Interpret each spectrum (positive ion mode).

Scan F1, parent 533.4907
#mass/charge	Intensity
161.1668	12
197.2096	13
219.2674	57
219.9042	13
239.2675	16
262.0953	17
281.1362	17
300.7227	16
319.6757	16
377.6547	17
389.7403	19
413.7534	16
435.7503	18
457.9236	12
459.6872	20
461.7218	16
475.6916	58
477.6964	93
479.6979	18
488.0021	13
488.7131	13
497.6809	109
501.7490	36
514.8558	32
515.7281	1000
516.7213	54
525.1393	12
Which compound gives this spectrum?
Composition C35H65O3+; not identified further. This scan alone may not settle the call. Much of the strong signal is not assigned to this ion. Eluted at 3345 s.

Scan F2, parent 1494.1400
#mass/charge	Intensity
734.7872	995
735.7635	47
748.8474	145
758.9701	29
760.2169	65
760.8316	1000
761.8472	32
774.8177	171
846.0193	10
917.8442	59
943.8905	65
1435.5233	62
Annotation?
Ion formula probably C80H164N2NaO16P2+. This ion alone may not settle the call. Much of the strong signal is not assigned to this ion. Eluted at 3349 s.

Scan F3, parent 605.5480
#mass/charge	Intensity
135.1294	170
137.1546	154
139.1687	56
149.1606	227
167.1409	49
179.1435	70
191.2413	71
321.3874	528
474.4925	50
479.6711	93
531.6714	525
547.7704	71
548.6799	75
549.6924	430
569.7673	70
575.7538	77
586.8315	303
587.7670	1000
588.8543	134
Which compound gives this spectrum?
Composition C39H73O4+; not identified further. This scan alone may not settle the call. Eluted at 3350 s.

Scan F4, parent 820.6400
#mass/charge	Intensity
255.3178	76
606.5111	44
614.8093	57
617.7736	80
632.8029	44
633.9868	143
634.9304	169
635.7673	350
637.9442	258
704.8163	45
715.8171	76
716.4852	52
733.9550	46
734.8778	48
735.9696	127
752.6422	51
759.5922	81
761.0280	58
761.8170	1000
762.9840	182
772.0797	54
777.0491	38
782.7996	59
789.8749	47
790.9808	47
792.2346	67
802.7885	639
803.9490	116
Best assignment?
Ion formula probably C45H91NO9P+. This scan alone may not settle the call. Much of the strong signal is not assigned to this ion. Eluted at 3359 s.

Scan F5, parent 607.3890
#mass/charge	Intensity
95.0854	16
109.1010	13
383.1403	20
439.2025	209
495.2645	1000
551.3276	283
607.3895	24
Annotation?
Likely formula C38H55O4P ([M+H]+, ion C38H56O4P+). Likely class: Organic phosphoric acids and derivatives. Eluted at 3360 s.
Candidates for C38H55O4P [M+H]+, with the chance of each: 0.16 CC(C)(C)c1ccc(OP(=O)(Oc2ccc(C(C)(C)C)cc2C(C)(C)C)Oc2ccc(C(C)(C)C)cc2C(C)(C)C)cc1 (in silico) | 0.04 (2-tert-butylphenyl) bis(2,4-ditert-butylphenyl) phosphate, CC(C)(C)c1ccc(OP(=O)(Oc2ccccc2C(C)(C)C)Oc2ccc(C(C)(C)C)cc2C(C)(C)C)c(C(C)(C)C)c1 | 0.80 none of these
Assigned peaks: 607.3895 C38H56O4P+ precursor | 551.3276 C34H48O4P+ loss of C4H8 | 495.2645 C30H40O4P+ | 439.2025 C26H32O4P+

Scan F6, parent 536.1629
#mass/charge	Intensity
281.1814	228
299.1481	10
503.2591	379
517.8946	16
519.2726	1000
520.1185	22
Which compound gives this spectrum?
Reads as siloxane background ion. This scan alone may not settle the call. Eluted at 3366 s.

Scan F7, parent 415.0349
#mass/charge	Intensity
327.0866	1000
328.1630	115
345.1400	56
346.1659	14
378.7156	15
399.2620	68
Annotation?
Reads as inorganic or metal-containing ion. This scan alone may not settle the call. Eluted at 3369 s.

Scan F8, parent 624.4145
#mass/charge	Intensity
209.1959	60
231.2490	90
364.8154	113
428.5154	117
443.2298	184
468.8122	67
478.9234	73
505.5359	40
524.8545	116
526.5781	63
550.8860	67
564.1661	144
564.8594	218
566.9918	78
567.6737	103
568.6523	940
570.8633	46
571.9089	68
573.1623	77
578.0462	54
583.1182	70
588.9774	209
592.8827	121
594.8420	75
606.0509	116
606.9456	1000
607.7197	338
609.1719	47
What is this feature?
Ion formula probably C38H59NO4P+. This ion alone may not settle the call. Eluted at 3370 s.

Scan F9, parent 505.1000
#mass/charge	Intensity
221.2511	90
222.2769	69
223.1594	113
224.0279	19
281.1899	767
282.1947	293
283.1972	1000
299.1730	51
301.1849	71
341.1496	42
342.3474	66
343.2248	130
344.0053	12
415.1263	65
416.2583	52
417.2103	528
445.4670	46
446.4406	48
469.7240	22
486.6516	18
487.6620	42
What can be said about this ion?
Reads as siloxane background ion. This scan alone may not settle the call. Eluted at 3372 s.

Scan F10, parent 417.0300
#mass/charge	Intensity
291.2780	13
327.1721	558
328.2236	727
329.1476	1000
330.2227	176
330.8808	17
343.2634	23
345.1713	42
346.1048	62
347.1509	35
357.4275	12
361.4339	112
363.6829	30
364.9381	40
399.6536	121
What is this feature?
Reads as inorganic or metal-containing ion. This scan alone may not settle the call. Eluted at 3375 s.

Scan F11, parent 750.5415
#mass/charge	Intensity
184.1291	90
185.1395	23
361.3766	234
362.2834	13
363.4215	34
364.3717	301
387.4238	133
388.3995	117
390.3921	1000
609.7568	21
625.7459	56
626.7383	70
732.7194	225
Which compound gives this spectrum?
Composition C43H77NO7P+; not identified further. This scan alone may not settle the call. Much of the strong signal is not assigned to this ion. Eluted at 3385 s.

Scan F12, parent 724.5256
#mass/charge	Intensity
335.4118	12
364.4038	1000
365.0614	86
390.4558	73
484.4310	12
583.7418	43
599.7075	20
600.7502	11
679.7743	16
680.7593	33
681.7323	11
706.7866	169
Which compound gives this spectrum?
Tentatively the lipid PE 36:3 (C41H76NO8P, [M+H-H2O]+). Eluted at 3391 s.

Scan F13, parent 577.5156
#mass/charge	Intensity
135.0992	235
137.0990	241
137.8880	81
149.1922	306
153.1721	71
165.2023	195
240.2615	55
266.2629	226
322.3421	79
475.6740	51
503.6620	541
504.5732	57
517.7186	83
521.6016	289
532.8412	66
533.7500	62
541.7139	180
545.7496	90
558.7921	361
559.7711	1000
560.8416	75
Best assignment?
Composition C37H69O4+; not identified further. This scan alone may not settle the call. Eluted at 3397 s.

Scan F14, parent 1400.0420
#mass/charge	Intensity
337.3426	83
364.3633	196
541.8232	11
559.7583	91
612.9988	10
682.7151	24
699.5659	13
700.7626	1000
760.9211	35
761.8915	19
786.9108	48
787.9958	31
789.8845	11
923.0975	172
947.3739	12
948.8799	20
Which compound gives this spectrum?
Ion formula probably C78H149N2O14P2+. This ion alone may not settle the call. Much of the strong signal is not assigned to this ion. Eluted at 3397 s.

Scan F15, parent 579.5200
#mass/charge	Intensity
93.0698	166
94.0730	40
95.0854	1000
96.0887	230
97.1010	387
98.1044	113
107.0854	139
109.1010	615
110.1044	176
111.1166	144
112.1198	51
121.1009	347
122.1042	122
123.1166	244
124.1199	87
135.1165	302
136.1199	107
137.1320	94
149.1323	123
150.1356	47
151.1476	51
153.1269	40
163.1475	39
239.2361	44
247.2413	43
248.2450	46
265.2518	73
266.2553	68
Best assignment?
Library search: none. Formula: undetermined. Small ions: 151.1476 C11H19+, 149.1323 C11H17+, 137.1320 C10H17+, 135.1165 C10H15+, 123.1166 C9H15+, 121.1009 C9H13+, 111.1166 C8H15+, 109.1010 C8H13+, 107.0854 C8H11+, 97.1010 C7H13+, 95.0854 C7H11+, 93.0698 C7H9+. Eluted at 3410 s.

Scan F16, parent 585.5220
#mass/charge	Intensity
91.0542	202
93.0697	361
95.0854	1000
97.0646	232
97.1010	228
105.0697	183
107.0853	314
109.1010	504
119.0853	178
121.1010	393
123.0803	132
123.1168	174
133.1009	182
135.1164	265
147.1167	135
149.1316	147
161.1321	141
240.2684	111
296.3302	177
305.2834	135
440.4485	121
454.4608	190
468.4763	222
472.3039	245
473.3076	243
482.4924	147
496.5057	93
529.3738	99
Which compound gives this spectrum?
Ion formula probably C39H69O3+. Eluted at 3414 s.
Assigned peaks: 305.2834 C21H37O+ | 161.1321 C12H17+ | 149.1316 C11H17+ | 147.1167 C11H15+ | 135.1164 C10H15+ | 133.1009 C10H13+ | 123.1168 C9H15+ | 123.0803 C8H11O+ | 121.1010 C9H13+ | 119.0853 C9H11+ | 109.1010 C8H13+ | 107.0853 C8H11+ | 105.0697 C8H9+ | 97.1010 C7H13+ | 97.0646 C6H9O+ | 95.0854 C7H11+ | 93.0697 C7H9+ | 91.0542 C7H7+

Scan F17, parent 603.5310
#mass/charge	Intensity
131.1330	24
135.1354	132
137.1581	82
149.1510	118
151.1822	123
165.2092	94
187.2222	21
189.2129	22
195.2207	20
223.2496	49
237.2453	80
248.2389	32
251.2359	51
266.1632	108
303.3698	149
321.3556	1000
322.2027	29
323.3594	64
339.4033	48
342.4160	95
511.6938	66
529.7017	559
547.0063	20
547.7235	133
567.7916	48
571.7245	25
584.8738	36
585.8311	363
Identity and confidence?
Composition C39H71O4+; not identified further. This scan alone may not settle the call. Eluted at 3415 s.

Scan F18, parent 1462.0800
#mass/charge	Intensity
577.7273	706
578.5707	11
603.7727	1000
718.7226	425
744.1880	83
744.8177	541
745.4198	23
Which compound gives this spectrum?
Ion formula probably C78H156N2NaO16P2+. This ion alone may not settle the call. Much of the strong signal is not assigned to this ion. Eluted at 3418 s.

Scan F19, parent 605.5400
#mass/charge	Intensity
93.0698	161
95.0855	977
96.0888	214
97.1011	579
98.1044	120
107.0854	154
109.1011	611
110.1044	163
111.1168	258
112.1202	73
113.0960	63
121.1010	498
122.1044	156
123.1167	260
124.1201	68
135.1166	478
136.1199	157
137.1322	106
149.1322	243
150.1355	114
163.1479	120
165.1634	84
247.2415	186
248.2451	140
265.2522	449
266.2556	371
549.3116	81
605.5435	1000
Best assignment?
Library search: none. Tentative formulas, best first: C39H74O2P+ (score 0.81, explains 72%). Top candidate: [M+H]+ of C39H73O2P. Small ions: 165.1634 C12H21+, 163.1479 C12H19+, 149.1322 C11H17+, 137.1322 C10H17+, 135.1166 C10H15+, 123.1167 C9H15+, 121.1010 C9H13+, 111.1168 C8H15+, 109.1011 C8H13+, 107.0854 C8H11+, 97.1011 C7H13+, 95.0855 C7H11+, 93.0698 C7H9+. Eluted at 3425 s.

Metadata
Organism: Homo sapiens
Instrument: LTQ Orbitrap Velos
Method: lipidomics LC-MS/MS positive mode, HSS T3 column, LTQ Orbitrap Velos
Material: primary human airway epithelial cells
Treatment: icMERS-CoV infection
Time: 48 h
Study: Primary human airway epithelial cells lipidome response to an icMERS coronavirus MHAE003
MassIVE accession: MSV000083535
